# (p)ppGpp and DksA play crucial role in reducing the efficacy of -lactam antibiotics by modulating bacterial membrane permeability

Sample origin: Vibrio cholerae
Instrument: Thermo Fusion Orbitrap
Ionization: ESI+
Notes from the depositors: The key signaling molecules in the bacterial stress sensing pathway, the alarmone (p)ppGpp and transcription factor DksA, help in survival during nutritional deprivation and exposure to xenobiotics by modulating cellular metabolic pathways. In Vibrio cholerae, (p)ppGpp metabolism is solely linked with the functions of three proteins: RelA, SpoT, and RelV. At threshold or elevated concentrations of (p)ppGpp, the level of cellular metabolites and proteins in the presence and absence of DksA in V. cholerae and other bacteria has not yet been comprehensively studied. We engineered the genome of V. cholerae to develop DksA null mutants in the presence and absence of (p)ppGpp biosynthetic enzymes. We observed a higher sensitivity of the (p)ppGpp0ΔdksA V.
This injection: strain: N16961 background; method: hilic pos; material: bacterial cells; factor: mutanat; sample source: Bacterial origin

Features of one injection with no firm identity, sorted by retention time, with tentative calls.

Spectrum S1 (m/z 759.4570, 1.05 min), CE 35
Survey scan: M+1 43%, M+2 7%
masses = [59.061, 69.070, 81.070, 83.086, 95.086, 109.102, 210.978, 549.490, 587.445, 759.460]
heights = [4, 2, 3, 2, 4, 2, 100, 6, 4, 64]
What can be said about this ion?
Tentative composition C38H73KO10P+.
Fragment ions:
  759.460 = C38H73KO10P+ (precursor)
  549.490 = C35H65O4+
  210.978 = C3H9KO6P+

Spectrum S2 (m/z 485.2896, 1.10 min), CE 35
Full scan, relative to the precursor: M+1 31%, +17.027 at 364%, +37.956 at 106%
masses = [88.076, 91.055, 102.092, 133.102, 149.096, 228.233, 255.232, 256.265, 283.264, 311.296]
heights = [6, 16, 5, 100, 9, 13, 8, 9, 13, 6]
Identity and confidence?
[M+H]+ of C29H40O6, probably CCCc1ccc(C2OC(C(O)CO)C3OC(c4ccc(CCC)cc4)OC(CCC)C3O2)cc1. (p = 0.78).
Fragment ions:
  283.264 = C18H35O2+
  255.232 = C16H31O2+
  149.096 = C10H13O+
  133.102 = C10H13+
  91.055 = C7H7+ benzyl/tropylium
Ranked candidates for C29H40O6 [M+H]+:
  0.78 CCCc1ccc(C2OC(C(O)CO)C3OC(c4ccc(CCC)cc4)OC(CCC)C3O2)cc1
  0.22 other

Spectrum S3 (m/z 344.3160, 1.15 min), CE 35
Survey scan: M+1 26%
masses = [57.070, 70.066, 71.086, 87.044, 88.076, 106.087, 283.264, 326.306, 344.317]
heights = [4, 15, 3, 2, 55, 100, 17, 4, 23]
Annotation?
[M+H]+ of C20H41NO3; probably N,N-bis(2-hydroxyethyl)hexadecanamide, CCCCCCCCCCCCCCCC(=O)N(CCO)CCO or a near isomer. (p = 0.77).
Fragment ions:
  344.317 = C20H42NO3+ (precursor)
  326.306 = C20H40NO2+ (H2O lost)
  283.264 = C18H35O2+ (C2H7NO lost)
  106.087 = C4H12NO2+
  88.076 = C4H10NO+
  70.066 = C4H8N+
Ranked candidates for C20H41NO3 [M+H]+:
  0.77 N,N-bis(2-hydroxyethyl)hexadecanamide, CCCCCCCCCCCCCCCC(=O)N(CCO)CCO
  0.23 other

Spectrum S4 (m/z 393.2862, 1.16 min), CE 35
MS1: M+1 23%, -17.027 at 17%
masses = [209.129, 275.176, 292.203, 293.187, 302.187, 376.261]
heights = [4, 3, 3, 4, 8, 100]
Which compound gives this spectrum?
Tentatively CC(C)(C)C(=O)Nc1cc(NC(=O)C(C)(C)C)cc(NC(=O)C(C)(C)C)c1 (C21H33N3O3, [M+NH4]+). (p = 0.66).
Fragment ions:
  376.261 = C21H34N3O3+ (NH3 lost)
  293.187 = C16H25N2O3+ (C5H12N2 lost)
  209.129 = C11H17N2O2+ (C10H20N2O lost)
Ranked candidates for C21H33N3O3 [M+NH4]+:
  0.66 CC(C)(C)C(=O)Nc1cc(NC(=O)C(C)(C)C)cc(NC(=O)C(C)(C)C)c1
  0.05 N-[3,5-bis(2-methylbutanoylamino)phenyl]-2-methylbutanamide, CCC(C)C(=O)Nc1cc(NC(=O)C(C)CC)cc(NC(=O)C(C)CC)c1
  0.29 other

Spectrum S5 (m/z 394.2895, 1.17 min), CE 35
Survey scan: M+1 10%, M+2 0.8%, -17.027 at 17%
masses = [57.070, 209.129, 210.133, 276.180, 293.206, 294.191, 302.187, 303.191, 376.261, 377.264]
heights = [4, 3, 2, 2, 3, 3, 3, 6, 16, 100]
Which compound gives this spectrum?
Tentative composition C21H37N4O3+. The selected precursor is its M+1 isotope peak.

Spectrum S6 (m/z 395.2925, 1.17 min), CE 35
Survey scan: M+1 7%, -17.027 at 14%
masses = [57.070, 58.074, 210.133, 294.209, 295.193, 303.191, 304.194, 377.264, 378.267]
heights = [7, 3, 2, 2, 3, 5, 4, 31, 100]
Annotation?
Losses from the precursor: NH3 to 378.267. No confident formula. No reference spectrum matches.

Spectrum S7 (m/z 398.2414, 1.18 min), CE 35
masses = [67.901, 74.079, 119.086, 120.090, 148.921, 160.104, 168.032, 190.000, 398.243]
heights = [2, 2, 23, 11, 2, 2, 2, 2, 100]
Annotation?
Tentatively CC(C)(C)C(=O)Nc1cc(NC(=O)C(C)(C)C)cc(NC(=O)C(C)(C)C)c1 (C21H33N3O3, [M+Na]+). Another ion of the same compound would help confirm this. (p = 0.61) The spectrum may be mixed.
Fragment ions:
  398.243 = C21H33N3NaO3+ (precursor)
  119.086 = C9H11+

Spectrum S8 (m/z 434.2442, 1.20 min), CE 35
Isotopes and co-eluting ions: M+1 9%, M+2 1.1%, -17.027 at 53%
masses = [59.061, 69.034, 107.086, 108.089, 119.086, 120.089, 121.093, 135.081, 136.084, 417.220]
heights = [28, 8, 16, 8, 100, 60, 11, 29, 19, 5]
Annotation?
Candidate ion formulas, none certain: C26H32N3O3+ 0.86. If right, neutral C26H31N3O3, [M+H]+. If C26H32N3O3+: peaks explained: 417.220 C26H29N2O3+, 135.081 C9H11O+, 119.086 C9H11+, 107.086 C8H11+, 69.034 C4H5O+, 59.061 C2H7N2+. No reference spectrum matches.

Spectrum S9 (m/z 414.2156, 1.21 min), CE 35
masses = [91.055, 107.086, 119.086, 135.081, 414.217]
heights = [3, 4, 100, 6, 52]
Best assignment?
Tentatively CC(C)(C)C(=O)Nc1cc(NC(=O)C(C)(C)C)cc(NC(=O)C(C)(C)C)c1 (C21H33N3O3, [M+K]+). Another ion of the same compound would help confirm this. (p = 0.61).
Fragment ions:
  414.217 = C21H33KN3O3+ (precursor)
  135.081 = C9H11O+
  119.086 = C9H11+
  107.086 = C8H11+

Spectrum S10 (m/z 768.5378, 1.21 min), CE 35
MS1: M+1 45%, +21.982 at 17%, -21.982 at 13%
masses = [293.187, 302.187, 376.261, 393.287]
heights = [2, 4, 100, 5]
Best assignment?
Tentatively CC(C)(C)C(=O)Nc1cc(NC(=O)C(C)(C)C)cc(NC(=O)C(C)(C)C)c1 (C21H33N3O3, [2M+NH4]+). Likely class: Benzene and substituted derivatives. Another ion of the same compound would help confirm this. (p = 0.56).
Fragment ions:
  393.287 = C21H37N4O3+
  376.261 = C21H34N3O3+

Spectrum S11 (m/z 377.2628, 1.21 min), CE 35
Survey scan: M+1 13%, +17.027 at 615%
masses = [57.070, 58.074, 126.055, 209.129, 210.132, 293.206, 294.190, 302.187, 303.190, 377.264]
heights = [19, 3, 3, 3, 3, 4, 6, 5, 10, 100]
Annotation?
Tentatively CC(C)(C)C(=O)Nc1cc(NC(=O)C(C)(C)C)cc(NC(=O)C(C)(C)C)c1 (C21H33N3O3, [M+H]+). The selected precursor is its M+1 isotope peak. (p = 0.65)

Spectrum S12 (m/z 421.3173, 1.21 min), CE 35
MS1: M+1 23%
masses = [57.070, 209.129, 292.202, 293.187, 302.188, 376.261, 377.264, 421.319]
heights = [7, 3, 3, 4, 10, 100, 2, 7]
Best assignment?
Losses from the precursor: C2H7N to 376.261. Candidate ion formulas, none certain: C23H41N4O3+ 0.82. If right, neutral C23H40N4O3, [M+H]+. If C23H41N4O3+: peaks explained: 376.261 C21H34N3O3+, 293.187 C16H25N2O3+, 57.070 C4H9+. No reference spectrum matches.

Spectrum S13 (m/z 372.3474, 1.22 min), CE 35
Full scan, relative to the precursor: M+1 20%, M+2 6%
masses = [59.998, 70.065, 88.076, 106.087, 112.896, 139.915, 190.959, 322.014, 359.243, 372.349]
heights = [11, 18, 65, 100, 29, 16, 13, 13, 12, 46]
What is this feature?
Tentative composition C22H46NO3+. (p = 0.87).
Fragment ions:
  372.349 = C22H46NO3+ (precursor)
  106.087 = C4H12NO2+
  88.076 = C4H10NO+
  70.065 = C4H8N+
Ranked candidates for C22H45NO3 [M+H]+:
  0.45 N,N-bis(2-hydroxyethyl)octadecanamide, CCCCCCCCCCCCCCCCCC(=O)N(CCO)CCO
  0.04 (4-amino-3-hydroxybutyl) octadecanoate, CCCCCCCCCCCCCCCCCC(=O)OCCC(O)CN
  0.51 other

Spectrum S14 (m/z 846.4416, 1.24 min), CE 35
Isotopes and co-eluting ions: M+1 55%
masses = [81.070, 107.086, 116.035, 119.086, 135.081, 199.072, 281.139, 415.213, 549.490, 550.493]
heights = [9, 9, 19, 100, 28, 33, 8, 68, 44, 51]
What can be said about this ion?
Tentative composition C48H64NO12+. Another ion of the same compound would help confirm this. (p = 0.68).
Fragment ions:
  415.213 = C24H31O6+
  281.139 = C15H21O5+
  135.081 = C9H11O+
  119.086 = C9H11+
  116.035 = C4H6NO3+
  107.086 = C8H11+
  81.070 = C6H9+

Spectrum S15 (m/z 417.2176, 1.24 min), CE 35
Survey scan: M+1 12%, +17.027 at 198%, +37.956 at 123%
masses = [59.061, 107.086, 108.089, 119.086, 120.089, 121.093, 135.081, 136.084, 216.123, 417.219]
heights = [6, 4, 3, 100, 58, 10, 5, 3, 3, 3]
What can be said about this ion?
Candidate ion formulas, none certain: C26H29N2O3+ 0.67. If right, neutral C26H28N2O3, [M+H]+. If C26H29N2O3+: peaks explained: 135.081 C9H11O+, 119.086 C9H11+, 107.086 C8H11+, 59.061 C2H7N2+. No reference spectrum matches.

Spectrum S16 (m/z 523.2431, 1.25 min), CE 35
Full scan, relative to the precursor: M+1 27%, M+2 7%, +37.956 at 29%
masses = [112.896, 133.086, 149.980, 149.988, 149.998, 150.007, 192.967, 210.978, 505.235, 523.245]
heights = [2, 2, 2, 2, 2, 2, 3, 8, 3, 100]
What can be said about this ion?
Ion formula C22H45KO9P+; adduct and structure open. Another ion of the same compound would help confirm this.

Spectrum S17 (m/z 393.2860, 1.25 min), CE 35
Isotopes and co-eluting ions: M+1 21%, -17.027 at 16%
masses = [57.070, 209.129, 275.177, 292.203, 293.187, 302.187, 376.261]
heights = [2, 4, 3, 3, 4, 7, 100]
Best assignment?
Tentatively CC(C)(C)C(=O)Nc1cc(NC(=O)C(C)(C)C)cc(NC(=O)C(C)(C)C)c1 (C21H33N3O3, [M+NH4]+). (p = 0.66).
Fragment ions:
  376.261 = C21H34N3O3+ (NH3 lost)
  209.129 = C11H17N2O2+ (C10H20N2O lost)
Ranked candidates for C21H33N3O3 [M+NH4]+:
  0.66 CC(C)(C)C(=O)Nc1cc(NC(=O)C(C)(C)C)cc(NC(=O)C(C)(C)C)c1
  0.05 N-[3,5-bis(2-methylbutanoylamino)phenyl]-2-methylbutanamide, CCC(C)C(=O)Nc1cc(NC(=O)C(C)CC)cc(NC(=O)C(C)CC)c1
  0.29 other

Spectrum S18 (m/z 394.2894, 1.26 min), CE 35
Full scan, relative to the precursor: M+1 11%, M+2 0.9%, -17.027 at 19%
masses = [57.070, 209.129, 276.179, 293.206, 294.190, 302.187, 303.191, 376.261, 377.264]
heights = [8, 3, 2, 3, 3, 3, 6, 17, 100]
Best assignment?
Tentative composition C21H37N4O3+. The selected precursor is its M+1 isotope peak.

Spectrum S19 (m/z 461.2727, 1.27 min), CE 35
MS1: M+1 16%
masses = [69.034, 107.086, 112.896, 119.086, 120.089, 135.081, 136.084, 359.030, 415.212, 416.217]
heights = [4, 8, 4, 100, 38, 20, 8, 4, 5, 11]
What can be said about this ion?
Losses from the precursor: C2H7N to 416.217. No confident formula. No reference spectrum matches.

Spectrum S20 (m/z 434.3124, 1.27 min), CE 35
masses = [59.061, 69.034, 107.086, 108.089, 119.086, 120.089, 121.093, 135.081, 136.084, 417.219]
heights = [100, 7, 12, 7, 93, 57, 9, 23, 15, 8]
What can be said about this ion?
Tentative composition C23H40N5O3+. Another ion of the same compound would help confirm this. (p = 0.83) The spectrum may be mixed.
Fragment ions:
  135.081 = C9H11O+
  119.086 = C9H11+
  107.086 = C8H11+
  69.034 = C4H5O+
  59.061 = C2H7N2+

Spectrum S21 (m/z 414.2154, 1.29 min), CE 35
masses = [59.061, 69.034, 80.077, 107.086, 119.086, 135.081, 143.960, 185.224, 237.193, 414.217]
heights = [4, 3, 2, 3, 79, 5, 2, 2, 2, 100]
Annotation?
Tentatively CC(C)(C)C(=O)Nc1cc(NC(=O)C(C)(C)C)cc(NC(=O)C(C)(C)C)c1 (C21H33N3O3, [M+K]+). Another ion of the same compound would help confirm this. (p = 0.67).
Fragment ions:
  414.217 = C21H33KN3O3+ (precursor)
  135.081 = C9H11O+
  119.086 = C9H11+
  59.061 = C2H7N2+

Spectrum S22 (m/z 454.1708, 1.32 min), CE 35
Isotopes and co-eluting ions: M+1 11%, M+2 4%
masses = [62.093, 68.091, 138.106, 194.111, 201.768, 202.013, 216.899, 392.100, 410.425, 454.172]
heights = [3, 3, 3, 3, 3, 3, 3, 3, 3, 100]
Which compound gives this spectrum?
Tentative composition C24H30KO6+. The selected precursor is its M+1 isotope peak.

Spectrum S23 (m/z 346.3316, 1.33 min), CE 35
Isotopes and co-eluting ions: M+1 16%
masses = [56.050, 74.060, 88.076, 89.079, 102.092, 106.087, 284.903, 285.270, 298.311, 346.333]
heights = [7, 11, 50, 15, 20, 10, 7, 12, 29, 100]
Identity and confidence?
Tentative composition C20H44NO3+. (p = 0.78).
Fragment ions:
  346.333 = C20H44NO3+ (precursor)
  298.311 = C19H40NO+ (CH4O2 lost)
  106.087 = C4H12NO2+
  102.092 = C5H12NO+
  88.076 = C4H10NO+
  74.060 = C3H8NO+
  56.050 = C3H6N+

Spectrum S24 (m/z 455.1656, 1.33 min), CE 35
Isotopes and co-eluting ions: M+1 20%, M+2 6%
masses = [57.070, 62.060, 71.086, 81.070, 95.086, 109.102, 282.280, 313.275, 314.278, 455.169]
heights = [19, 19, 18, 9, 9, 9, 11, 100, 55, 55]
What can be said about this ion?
No confident formula. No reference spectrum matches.

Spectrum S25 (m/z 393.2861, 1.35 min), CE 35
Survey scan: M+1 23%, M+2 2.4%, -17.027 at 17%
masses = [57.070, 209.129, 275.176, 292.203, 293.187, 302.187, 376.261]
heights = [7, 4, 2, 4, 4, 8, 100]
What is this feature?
Tentatively CC(C)(C)C(=O)Nc1cc(NC(=O)C(C)(C)C)cc(NC(=O)C(C)(C)C)c1 (C21H33N3O3, [M+NH4]+). (p = 0.66).
Fragment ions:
  376.261 = C21H34N3O3+ (NH3 lost)
  209.129 = C11H17N2O2+ (C10H20N2O lost)
  57.070 = C4H9+
Ranked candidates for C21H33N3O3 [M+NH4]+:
  0.66 CC(C)(C)C(=O)Nc1cc(NC(=O)C(C)(C)C)cc(NC(=O)C(C)(C)C)c1
  0.05 N-[3,5-bis(2-methylbutanoylamino)phenyl]-2-methylbutanamide, CCC(C)C(=O)Nc1cc(NC(=O)C(C)CC)cc(NC(=O)C(C)CC)c1
  0.29 other

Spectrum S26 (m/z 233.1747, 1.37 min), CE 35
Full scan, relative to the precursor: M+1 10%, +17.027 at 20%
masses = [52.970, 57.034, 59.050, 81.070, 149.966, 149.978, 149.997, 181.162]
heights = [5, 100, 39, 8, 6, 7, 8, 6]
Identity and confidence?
Tentative composition C12H25O4+. (p = 0.86).
Fragment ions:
  81.070 = C6H9+ (C6H16O4 lost)
  59.050 = C3H7O+ (C9H18O3 lost)
  57.034 = C3H5O+ (C9H20O3 lost)

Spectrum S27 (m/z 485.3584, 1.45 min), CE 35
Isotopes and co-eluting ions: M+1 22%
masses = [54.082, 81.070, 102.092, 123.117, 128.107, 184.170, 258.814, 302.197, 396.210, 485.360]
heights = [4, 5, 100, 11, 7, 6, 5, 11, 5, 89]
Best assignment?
[M+H]+ of C26H48N2O6, probably CC1(C)CC(OC(=O)CCC(=O)OC2CC(C)(C)N(CCO)C(C)(C)C2)CC(C)(C)N1CCO. (p = 0.70).
Fragment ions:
  485.360 = C26H49N2O6+ (precursor)
  302.197 = C15H28NO5+ from *OC(=O)CCC(=O)OC1CC(C)(C)N(CCO)C(C)(C)C1
  184.170 = C11H22NO+ from *C1CC(C)(C)N(CCO)C(C)(C)C1
  128.107 = C7H14NO+
  123.117 = C9H15+
  102.092 = C5H12NO+
  81.070 = C6H9+
Ranked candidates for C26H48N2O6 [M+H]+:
  0.70 CC1(C)CC(OC(=O)CCC(=O)OC2CC(C)(C)N(CCO)C(C)(C)C2)CC(C)(C)N1CCO
  0.04 CCON1C(C)(C)CC(OC(=O)CCC(=O)OC2CC(C)(C)N(OCC)C(C)(C)C2)CC1(C)C
  0.26 other

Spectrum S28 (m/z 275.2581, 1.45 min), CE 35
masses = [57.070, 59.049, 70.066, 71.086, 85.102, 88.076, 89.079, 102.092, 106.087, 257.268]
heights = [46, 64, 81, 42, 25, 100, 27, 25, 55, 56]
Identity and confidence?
No confident formula. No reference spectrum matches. The spectrum may be mixed.

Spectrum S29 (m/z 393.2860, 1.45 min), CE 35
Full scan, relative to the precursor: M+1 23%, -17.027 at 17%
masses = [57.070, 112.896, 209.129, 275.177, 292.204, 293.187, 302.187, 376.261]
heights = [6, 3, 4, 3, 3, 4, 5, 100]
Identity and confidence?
Tentatively CC(C)(C)C(=O)Nc1cc(NC(=O)C(C)(C)C)cc(NC(=O)C(C)(C)C)c1 or a related isomer (C21H33N3O3, [M+NH4]+). (p = 0.51).
Fragment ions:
  376.261 = C21H34N3O3+ (NH3 lost)
  57.070 = C4H9+
Ranked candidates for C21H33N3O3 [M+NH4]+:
  0.36 CC(C)(C)C(=O)Nc1cc(NC(=O)C(C)(C)C)cc(NC(=O)C(C)(C)C)c1
  0.64 other

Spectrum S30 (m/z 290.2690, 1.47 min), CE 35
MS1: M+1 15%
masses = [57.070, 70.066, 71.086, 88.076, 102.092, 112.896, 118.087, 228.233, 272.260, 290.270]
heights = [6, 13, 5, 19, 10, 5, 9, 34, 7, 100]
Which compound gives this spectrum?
Tentatively 2-[decyl-[2-(2-hydroxyethoxy)ethyl]amino]ethanol, CCCCCCCCCCN(CCO)CCOCCO or a related isomer (C16H35NO3, [M+H]+). Likely class: Organonitrogen compounds. (p = 0.65).
Fragment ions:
  290.270 = C16H36NO3+ (precursor)
  272.260 = C16H34NO2+ (H2O lost)
  228.233 = C14H30NO+ (C2H6O2 lost)
  118.087 = C5H12NO2+ (C11H24O lost)
  102.092 = C5H12NO+ (C11H24O2 lost)
  88.076 = C4H10NO+
  71.086 = C5H11+
  70.066 = C4H8N+
  57.070 = C4H9+
Ranked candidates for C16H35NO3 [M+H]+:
  0.65 2-[decyl-[2-(2-hydroxyethoxy)ethyl]amino]ethanol, CCCCCCCCCCN(CCO)CCOCCO
  0.35 other
